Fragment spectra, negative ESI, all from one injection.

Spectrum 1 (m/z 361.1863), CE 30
361.183 <15> <C17H29O8- (precursor)>
301.025 <37>
295.115 <9>
238.221 <10>
113.139 <9>
73.029 <12> <C3H5O2->
59.014 <100> <C2H3O2->
ID: Ion formula probably C17H29O8-. Confidence 0.66. The spectrum may be mixed. Observed at 87 s.

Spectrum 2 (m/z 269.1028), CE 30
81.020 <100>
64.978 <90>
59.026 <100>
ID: Ion formula probably C13H17O6-. A better scan would help confirm this. The spectrum may be mixed. Observed at 87 s.

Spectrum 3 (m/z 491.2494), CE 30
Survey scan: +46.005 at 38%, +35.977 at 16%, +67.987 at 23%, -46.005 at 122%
473.572 <34>
113.061 <33> <C6H9O2->
61.988 <40>
59.014 <100> <C2H3O2->
ID: Ion formula probably C23H39O11-. A better scan would help confirm this. Confidence 0.71. Observed at 87 s.

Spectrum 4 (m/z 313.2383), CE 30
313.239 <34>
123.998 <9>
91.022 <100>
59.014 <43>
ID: Ion formula probably C18H33O4-. A better scan would help confirm this. Much of the strong signal is not assigned to this ion. The spectrum may be mixed. Observed at 87 s.

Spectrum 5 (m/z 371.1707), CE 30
353.038 <49>
69.939 <30>
59.014 <100> <C2H3O2->
ID: Ion formula probably C18H27O8-. Confidence 0.72. The spectrum may be mixed. Observed at 87 s.

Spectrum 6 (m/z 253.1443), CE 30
209.155 <100> <C13H21O2- loss of CO2>
168.066 <20>
126.080 <22>
ID: C14H21O4-; most likely C14H22O4 as [M-H]-. No structure assigned. Confidence 0.83. The spectrum may be mixed. Observed at 87 s.
Candidates for C14H22O4 [M-H]-, with the chance of each: C=C1C(=O)OC(CCCCCCCC)C1C(=O)O, p=0.26 | 4-methyl-2-octyl-5-oxo-2H-furan-3-carboxylic acid, CCCCCCCCC1OC(=O)C(C)=C1C(=O)O, p=0.03 | not listed, p=0.71

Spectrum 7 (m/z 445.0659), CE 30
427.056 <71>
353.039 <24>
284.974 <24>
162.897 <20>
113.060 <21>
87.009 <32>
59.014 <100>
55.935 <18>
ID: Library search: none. Ranked ion formulas (unconfirmed): C18H22ClN2O5S2- (72% of fragment height). If right, neutral C18H23ClN2O5S2, [M-H]-. Assuming C18H22ClN2O5S2-: assigned ions: 427.056 C18H20ClN2O4S2-, 284.974 C10H6ClN2O4S-, 113.060 C6H9O2-, 87.009 C3H3O3-, 59.014 C2H3O2-. Precursor loses H2O to 427.056. The spectrum may be mixed. Observed at 87 s.

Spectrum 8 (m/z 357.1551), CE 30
149.142 <27>
143.072 <42> <C7H11O3->
139.171 <25>
117.082 <27>
59.014 <100> <C2H3O2->
ID: Composition C17H25O8-; not identified further. A better scan would help confirm this. Confidence 0.94. The spectrum may be mixed. Observed at 87 s.

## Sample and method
Source: Caenorhabditis elegans
Mass spectrometer: Thermo Orbitrap ID-X Tribrid
Sample: time: day 1 adult; material: whole worms (day 1 adults); medium: NGM plates with OP50, 51 mM NaCl; method: negative mode lipidomics, C18; genotype: osm-8(dr170) mutant; chromatography: Reversed phase; Thermo Accucore Vanquish C18+ UHPLC (100 x 2.1mm, 1.5um)
Data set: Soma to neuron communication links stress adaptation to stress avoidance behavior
